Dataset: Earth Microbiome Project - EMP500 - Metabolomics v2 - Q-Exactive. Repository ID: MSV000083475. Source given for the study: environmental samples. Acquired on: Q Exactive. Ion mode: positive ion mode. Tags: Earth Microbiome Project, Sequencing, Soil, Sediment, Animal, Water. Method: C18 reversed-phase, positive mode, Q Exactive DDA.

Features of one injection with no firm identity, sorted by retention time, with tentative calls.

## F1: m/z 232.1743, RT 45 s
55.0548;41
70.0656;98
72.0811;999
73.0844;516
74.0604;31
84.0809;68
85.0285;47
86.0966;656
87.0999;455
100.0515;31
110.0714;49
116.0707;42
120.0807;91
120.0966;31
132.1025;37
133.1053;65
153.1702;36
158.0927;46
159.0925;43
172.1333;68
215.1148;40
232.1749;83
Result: Tentatively ValylIsoleucine, CCC(C)C(NC(=O)C(N)C(C)C)C(=O)O or a related isomer (C11H22N2O3, [M+H]+). What was isolated is the M+1 isotope of that ion. (p = 0.51)

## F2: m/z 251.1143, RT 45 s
69.0703;80 [C5H9+]
72.0811;45 [C4H10N+]
84.0808;81 [C5H10N+]
86.0968;100 [C5H12N+]
97.0650;98 [C6H9O+]
137.0458;999 [C5H5N4O+]
251.1139;247 [C11H15N4O3+ (precursor)]
Result: Best ion formula, uncertain: C11H15N4O3+. This scan alone may not settle the call. (p = 0.73)

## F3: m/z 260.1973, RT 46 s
51.9900;34
56.0500;37
67.0539;33
69.0702;35
70.0654;140 [C4H8N+]
72.0812;43 [C4H10N+]
84.0809;819 [C5H10N+]
86.0966;805 [C5H12N+]
98.0598;114 [C5H8NO+]
101.1073;60 [C5H13N2+]
114.0550;81 [C5H8NO2+]
129.1023;806 [C6H13N2O+]
130.0865;664 [C6H12NO2+]
144.0656;185 [C6H10NO3+]
147.1128;999 [C6H15N2O2+]
158.0809;242 [C7H12NO3+]
200.1284;44 [C10H18NO3+ (loss of C2H8N2)]
200.9740;70
242.1856;63 [C12H24N3O2+ (loss of H2O)]
243.1723;58
260.1975;474 [C12H26N3O3+ (precursor)]
Result: Ion C12H26N3O3+, likely [M+H]+ of C12H25N3O3; structure open. (p = 0.98).
Candidates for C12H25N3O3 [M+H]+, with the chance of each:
- isoleucyl-lysine, CCC(C)C(N)C(=O)NC(CCCCN)C(=O)O (0.20)
- leucyllysine, CC(C)CC(N)C(=O)NC(CCCCN)C(=O)O (0.12)
- not listed (0.68)

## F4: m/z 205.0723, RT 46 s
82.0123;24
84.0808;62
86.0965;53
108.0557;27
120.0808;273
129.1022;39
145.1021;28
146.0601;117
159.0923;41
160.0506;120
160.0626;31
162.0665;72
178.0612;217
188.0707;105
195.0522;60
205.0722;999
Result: The ion is C9H9N4O2+. Another ion of the same compound would help confirm this.

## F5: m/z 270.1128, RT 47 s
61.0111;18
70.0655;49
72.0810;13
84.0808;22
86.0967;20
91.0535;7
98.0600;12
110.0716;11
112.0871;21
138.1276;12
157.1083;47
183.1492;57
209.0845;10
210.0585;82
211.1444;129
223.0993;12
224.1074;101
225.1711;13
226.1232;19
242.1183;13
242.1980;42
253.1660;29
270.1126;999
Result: Best ion formula, uncertain: C16H16NO3+. This scan alone may not settle the call.

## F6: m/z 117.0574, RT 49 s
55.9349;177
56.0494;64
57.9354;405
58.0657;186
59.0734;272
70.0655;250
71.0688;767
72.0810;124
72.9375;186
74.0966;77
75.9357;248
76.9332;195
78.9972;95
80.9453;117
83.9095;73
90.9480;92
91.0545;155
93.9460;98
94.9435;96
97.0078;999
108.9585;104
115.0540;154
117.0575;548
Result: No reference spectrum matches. No confident formula.

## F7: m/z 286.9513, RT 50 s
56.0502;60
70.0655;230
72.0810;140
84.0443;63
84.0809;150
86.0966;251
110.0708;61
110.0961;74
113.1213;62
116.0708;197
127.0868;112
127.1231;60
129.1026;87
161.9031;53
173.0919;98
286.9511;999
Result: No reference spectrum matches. No confident formula. By mass alone: 86.0966 C5H12N+, 84.0809 C5H10N+, 84.0443 C4H6NO+, 72.0810 C4H10N+, 70.0655 C4H8N+, 56.0502 C3H6N+. Commonly read as 86.0966 (leucine or isoleucine immonium), 84.0809 (lysine or pipecolate immonium), 84.0443 (glutamate or glutamine fragment), though other structures fit.

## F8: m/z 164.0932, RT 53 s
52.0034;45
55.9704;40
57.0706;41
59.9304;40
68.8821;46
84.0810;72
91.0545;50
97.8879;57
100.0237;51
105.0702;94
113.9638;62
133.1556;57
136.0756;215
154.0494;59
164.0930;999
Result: Best ion formula, uncertain: C7H10N5+. This scan alone may not settle the call.

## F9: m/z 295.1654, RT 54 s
69.0703;46 [C5H9+]
84.0808;35
86.0965;999 [C5H12N+]
88.0756;36
120.0807;53 [C8H10N+]
129.1020;43 [C6H13N2O+]
136.0756;44 [C8H10NO+]
164.0930;470
165.0547;36
182.0813;65 [C9H12NO3+]
295.1655;66 [C15H23N2O4+ (precursor)]
Result: Likely H-Leu-Tyr-OH, CC(C)CC(N)C(=O)NC(Cc1ccc(O)cc1)C(=O)O or a close isomer (C15H22N2O4, [M+H]+). (p = 0.84).
Candidates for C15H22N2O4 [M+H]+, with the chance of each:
- Ile-Tyr, CCC(C)C(N)C(=O)NC(Cc1ccc(O)cc1)C(=O)O (0.27)
- H-Leu-Tyr-OH, CC(C)CC(N)C(=O)NC(Cc1ccc(O)cc1)C(=O)O (0.11)
- not listed (0.62)

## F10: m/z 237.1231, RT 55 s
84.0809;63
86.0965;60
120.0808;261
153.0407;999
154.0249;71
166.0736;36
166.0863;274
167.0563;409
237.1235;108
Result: The ion is C12H17N2O3+. This scan alone may not settle the call.

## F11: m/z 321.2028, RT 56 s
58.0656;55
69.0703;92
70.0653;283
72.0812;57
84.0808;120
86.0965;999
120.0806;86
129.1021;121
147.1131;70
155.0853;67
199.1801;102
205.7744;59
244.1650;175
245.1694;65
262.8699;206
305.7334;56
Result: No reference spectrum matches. Candidate ion formulas, none certain: C15H33N2OS2+ (score 0.20, explains 67%). By mass alone: 147.1131 C6H15N2O2+, 129.1021 C6H13N2O+, 120.0806 C8H10N+, 86.0965 C5H12N+, 84.0808 C5H10N+, 72.0812 C4H10N+, 70.0653 C4H8N+, 69.0703 C5H9+, 58.0656 C3H8N+. Commonly read as 86.0965 (leucine or isoleucine immonium), 70.0653 (proline immonium), though other structures fit.

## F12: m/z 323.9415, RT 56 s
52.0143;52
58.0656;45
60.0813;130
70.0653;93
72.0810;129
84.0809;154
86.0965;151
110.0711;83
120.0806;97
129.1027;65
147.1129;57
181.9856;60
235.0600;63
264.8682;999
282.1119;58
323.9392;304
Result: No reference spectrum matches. No confident formula. Losses from the precursor: C3H9N to 264.8682. By mass alone: 120.0806 C8H10N+, 110.0711 C5H8N3+, 86.0965 C5H12N+, 84.0809 C5H10N+, 72.0810 C4H10N+, 70.0653 C4H8N+, 60.0813 C3H10N+. Commonly read as 86.0965 (leucine or isoleucine immonium), 84.0809 (lysine or pipecolate immonium), though other structures fit.

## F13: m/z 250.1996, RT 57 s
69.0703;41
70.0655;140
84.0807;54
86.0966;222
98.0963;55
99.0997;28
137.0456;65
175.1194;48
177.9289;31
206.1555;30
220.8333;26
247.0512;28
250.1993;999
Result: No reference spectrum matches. No confident formula. By mass alone: 86.0966 C5H12N+. Commonly read as 86.0966 (leucine or isoleucine immonium), though other structures fit.

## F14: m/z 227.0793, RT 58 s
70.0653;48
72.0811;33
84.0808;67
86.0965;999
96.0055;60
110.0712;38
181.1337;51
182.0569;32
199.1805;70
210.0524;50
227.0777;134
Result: The ion is C11H12N2NaO2+.

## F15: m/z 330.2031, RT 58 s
58.9108;47
70.0654;999 [C4H8N+]
72.0811;105 [C4H10N+]
74.0603;88 [C3H8NO+]
79.9439;56
84.0448;65 [C4H6NO+]
84.0809;240 [C5H10N+]
86.0965;542 [C5H12N+]
98.0965;162 [C6H12N+]
106.9553;66
109.8615;60
110.0711;136 [C5H8N3+]
112.0869;63 [C5H10N3+]
116.0706;113 [C5H10NO2+]
120.0803;67 [C8H10N+]
129.1020;92 [C6H13N2O+]
147.1118;73 [C6H15N2O2+]
166.0678;68
183.1493;152 [C10H19N2O+]
199.1067;109 [C9H15N2O3+]
211.1447;111 [C11H19N2O2+]
217.1189;559 [C9H17N2O4+]
229.1559;117
235.0422;69
330.2018;131 [C15H28N3O5+ (precursor)]
Result: Tentatively Ile-Pro-Thr, CCC(C)C(N)C(=O)N1CCCC1C(=O)NC(C(=O)O)C(C)O or a related isomer (C15H27N3O5, [M+H]+). (p = 0.58).
Candidates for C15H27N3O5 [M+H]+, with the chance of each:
- Ile-Pro-Thr, CCC(C)C(N)C(=O)N1CCCC1C(=O)NC(C(=O)O)C(C)O (0.58)
- Leu-Pro-Thr, CC(C)CC(N)C(=O)N1CCCC1C(=O)NC(C(=O)O)C(C)O (0.12)
- not listed (0.30)

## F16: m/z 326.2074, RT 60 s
55.9140;43
60.0810;80 [C3H10N+]
70.0654;944 [C4H8N+]
72.0809;90 [C4H10N+]
84.0449;56 [C4H6NO+]
84.0809;154 [C5H10N+]
86.0965;374 [C5H12N+]
94.1035;56
98.0603;63 [C5H8NO+]
110.0713;126 [C5H8N3+]
116.0705;205 [C5H10NO2+]
136.0757;102 [C8H10NO+]
153.0388;62
156.0768;59 [C6H10N3O2+]
183.1491;390 [C10H19N2O+]
211.1437;392 [C11H19N2O2+]
213.1232;999 [C10H17N2O3+]
266.8658;380
326.2048;102 [C16H28N3O4+ (precursor)]
Result: Tentatively Ile-Pro-Pro, CCC(C)C(N)C(=O)N1CCCC1C(=O)N1CCCC1C(=O)O or a related isomer (C16H27N3O4, [M+H]+). (p = 0.55).
Candidates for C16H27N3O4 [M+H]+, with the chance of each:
- Ile-Pro-Pro, CCC(C)C(N)C(=O)N1CCCC1C(=O)N1CCCC1C(=O)O (0.55)
- Leu-Pro-Pro, CC(C)CC(N)C(=O)N1CCCC1C(=O)N1CCCC1C(=O)O (0.13)
- not listed (0.32)
